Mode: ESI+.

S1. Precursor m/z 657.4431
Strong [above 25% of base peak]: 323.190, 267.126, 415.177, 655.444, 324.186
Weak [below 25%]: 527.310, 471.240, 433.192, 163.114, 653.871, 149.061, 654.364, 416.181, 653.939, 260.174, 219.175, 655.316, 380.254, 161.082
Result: Tentatively CC(C)(C)c1cc(CCC(=O)OCC(CO)(CO)COC(=O)CCc2cc(C(C)(C)C)c(O)c(C(C)(C)C)c2)cc(C(C)(C)C)c1O (C39H60O8, [M+H]+). Estimated probability 0.60. Eluted at 8.1 min.
Structure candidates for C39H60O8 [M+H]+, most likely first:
- CC(C)(C)c1cc(CCC(=O)OCC(CO)(CO)COC(=O)CCc2cc(C(C)(C)C)c(O)c(C(C)(C)C)c2)cc(C(C)(C)C)c1O 0.60
- CC(C)(C)c1cc(CCC(=O)OCC(C)(COC(=O)CCc2cc(C(C)(C)C)c(O)c(C(C)(C)C)c2)C(O)O)cc(C(C)(C)C)c1O 0.07
- not listed 0.33

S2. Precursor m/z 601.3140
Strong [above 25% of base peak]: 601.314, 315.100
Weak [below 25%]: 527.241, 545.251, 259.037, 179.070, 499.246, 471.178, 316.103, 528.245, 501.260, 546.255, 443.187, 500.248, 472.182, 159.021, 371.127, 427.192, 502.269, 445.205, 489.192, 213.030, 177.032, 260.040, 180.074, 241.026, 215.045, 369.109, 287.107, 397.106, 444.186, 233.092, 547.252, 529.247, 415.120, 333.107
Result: Tentative composition C28H51NaO10P+. A better scan would help confirm this. Estimated probability 0.64. Eluted at 8.1 min.

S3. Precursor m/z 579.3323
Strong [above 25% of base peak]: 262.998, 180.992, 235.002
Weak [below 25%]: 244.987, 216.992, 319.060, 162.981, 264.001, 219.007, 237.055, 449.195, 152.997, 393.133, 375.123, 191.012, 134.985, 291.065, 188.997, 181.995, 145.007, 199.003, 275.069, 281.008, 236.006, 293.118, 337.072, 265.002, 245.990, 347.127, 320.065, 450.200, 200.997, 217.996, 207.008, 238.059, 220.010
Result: Tentative composition C28H52O10P+. A better scan would help confirm this. Estimated probability 0.64. Eluted at 8.2 min.
Structure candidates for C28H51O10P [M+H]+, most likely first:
- CCCCOC(=O)CC(C(=O)OCCCC)P(=O)(OCCCC)C(CC(=O)OCCCC)C(=O)OCCCC (in silico) 0.10
- not listed 0.90

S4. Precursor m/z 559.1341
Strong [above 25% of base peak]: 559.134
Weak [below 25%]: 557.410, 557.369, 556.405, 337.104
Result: Likely siloxane background ion. A better scan would help confirm this. Estimated probability 0.91. Eluted at 8.4 min.

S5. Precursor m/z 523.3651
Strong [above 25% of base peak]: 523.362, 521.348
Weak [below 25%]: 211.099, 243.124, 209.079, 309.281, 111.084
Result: Tentative composition C28H52NaO7+. A better scan would help confirm this. Eluted at 8.4 min.

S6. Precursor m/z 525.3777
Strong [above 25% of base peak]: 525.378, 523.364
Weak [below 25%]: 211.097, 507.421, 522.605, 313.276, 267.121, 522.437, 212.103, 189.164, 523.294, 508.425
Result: Likely formula C28H54O7 ([M+Na]+, ion C28H54NaO7+). Eluted at 8.5 min.

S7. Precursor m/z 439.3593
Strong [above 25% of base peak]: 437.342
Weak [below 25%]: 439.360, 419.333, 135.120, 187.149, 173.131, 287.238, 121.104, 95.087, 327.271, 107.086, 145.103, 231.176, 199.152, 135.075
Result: Likely formula C30H46O2 ([M+H]+, ion C30H47O2+). Eluted at 8.8 min.

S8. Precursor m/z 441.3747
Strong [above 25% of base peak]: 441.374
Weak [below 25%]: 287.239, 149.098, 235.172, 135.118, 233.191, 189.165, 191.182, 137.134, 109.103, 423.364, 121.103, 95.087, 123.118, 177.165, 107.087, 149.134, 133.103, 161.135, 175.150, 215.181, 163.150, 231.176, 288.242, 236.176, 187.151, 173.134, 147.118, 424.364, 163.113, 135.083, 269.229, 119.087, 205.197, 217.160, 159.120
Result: Likely 11-oxo-alpha-amyrin, CC1CCC2(C)CCC3(C)C(=CC(=O)C4C5(C)CCC(O)C(C)(C)C5CCC43C)C2C1C (C30H48O2, [M+H]+). Likely class: Prenol lipids. Estimated probability 0.73. Eluted at 8.8 min.
Structure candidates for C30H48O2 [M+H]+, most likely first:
- 11-oxo-alpha-amyrin, CC1CCC2(C)CCC3(C)C(=CC(=O)C4C5(C)CCC(O)C(C)(C)C5CCC43C)C2C1C 0.73
- 11-oxo-beta-amyrin, CC1(C)CCC2(C)CCC3(C)C(=CC(=O)C4C5(C)CCC(O)C(C)(C)C5CCC43C)C2C1 0.16
- not listed 0.11

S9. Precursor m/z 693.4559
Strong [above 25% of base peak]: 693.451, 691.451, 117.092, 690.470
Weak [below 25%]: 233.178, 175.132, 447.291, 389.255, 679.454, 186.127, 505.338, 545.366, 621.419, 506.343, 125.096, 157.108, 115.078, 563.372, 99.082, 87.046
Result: Tentative composition C37H66NaO10+. A better scan would help confirm this. Estimated probability 0.79. Eluted at 8.9 min.

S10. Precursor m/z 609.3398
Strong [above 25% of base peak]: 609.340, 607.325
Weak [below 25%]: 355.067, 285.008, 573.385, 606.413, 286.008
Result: Likely siloxane background ion. A better scan would help confirm this. Estimated probability 0.93. Eluted at 9.0 min.

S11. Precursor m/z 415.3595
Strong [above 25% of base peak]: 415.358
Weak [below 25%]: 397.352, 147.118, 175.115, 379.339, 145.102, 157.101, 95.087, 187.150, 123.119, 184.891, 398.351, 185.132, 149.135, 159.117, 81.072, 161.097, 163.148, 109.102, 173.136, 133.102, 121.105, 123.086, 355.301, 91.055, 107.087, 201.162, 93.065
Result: Tentative composition C28H47O2+. Estimated probability 0.80. Eluted at 9.1 min.
Structure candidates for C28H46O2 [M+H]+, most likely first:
- CC(C)=C(C)CCC(C)C1C(O)CC2C3CC=C4CC(O)CCC4(C)C3CCC21C 0.04
- C=C(CCC(C)C1CCC2C3CC=C4C(O)C(O)CCC4(C)C3CCC12C)C(C)C 0.04
- zymosterol intermediate 1a, CC(C)=CCCC(C)C1CCC2C3=C(CCC21C)C1(C)CCC(O)C(CO)C1CC3 0.04
- not listed 0.88

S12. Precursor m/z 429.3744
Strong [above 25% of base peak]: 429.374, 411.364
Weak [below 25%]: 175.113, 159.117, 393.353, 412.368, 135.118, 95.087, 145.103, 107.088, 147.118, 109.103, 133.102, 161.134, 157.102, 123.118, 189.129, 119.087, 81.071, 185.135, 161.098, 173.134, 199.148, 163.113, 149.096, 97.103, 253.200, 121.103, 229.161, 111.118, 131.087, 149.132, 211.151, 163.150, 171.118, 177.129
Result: Tentatively CCC(CCC(C)C1CCC2C3C(=O)C=C4CC(O)CCC4(C)C3CCC12C)C(C)C or a related isomer (C29H48O2, [M+H]+). Likely class: Steroids and steroid derivatives. Estimated probability 0.51. Eluted at 9.3 min.
Structure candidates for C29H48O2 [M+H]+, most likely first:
- CCC(CCC(C)C1CCC2C3C(=O)C=C4CC(O)CCC4(C)C3CCC12C)C(C)C 0.35
- CCC(CCC(C)C1CCC2C3C(C=O)=C4CC(O)CCC4(C)C3CCC12C)C(C)C 0.07
- Stigmastane-3,6-dione, CCC(CCC(C)C1CCC2C3CC(=O)C4CC(=O)CCC4(C)C3CCC12C)C(C)C 0.05
- not listed 0.53

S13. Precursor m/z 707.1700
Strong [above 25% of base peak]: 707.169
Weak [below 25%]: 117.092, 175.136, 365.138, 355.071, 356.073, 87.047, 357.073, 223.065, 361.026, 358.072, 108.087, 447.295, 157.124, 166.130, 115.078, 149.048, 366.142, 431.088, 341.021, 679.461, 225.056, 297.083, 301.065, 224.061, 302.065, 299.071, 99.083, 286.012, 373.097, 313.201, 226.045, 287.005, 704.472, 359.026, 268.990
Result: Likely siloxane background ion. A better scan would help confirm this. Estimated probability 0.93. Eluted at 9.5 min.

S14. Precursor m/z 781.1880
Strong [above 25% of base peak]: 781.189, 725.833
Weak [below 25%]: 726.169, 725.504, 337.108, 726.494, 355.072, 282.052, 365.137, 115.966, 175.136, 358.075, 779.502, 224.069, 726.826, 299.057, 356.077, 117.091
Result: Likely siloxane background ion. A better scan would help confirm this. Estimated probability 0.93. Eluted at 10.0 min.

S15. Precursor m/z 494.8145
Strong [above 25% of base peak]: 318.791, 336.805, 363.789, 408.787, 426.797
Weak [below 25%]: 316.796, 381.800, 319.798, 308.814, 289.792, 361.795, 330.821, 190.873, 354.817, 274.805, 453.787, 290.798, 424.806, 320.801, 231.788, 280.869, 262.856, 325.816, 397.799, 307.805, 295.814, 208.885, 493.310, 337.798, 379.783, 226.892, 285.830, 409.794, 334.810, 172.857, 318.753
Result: Likely inorganic or metal-containing ion. Estimated probability 0.80. Eluted at 10.3 min.

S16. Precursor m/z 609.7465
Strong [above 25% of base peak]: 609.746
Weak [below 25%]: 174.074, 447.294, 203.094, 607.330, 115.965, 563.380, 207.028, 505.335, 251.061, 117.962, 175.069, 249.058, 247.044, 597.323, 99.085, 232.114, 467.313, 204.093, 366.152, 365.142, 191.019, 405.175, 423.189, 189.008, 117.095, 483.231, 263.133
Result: Likely siloxane background ion. A better scan would help confirm this. Estimated probability 0.93. Eluted at 10.5 min.

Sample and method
Sample origin: Homo sapiens
Acquired on: maXis
Sample: material: rectal swab; treatment: before probiotic supplement; clinical group: pregnant; method: C18 RP-UHPLC, positive, Bruker maXis Impact
Dataset: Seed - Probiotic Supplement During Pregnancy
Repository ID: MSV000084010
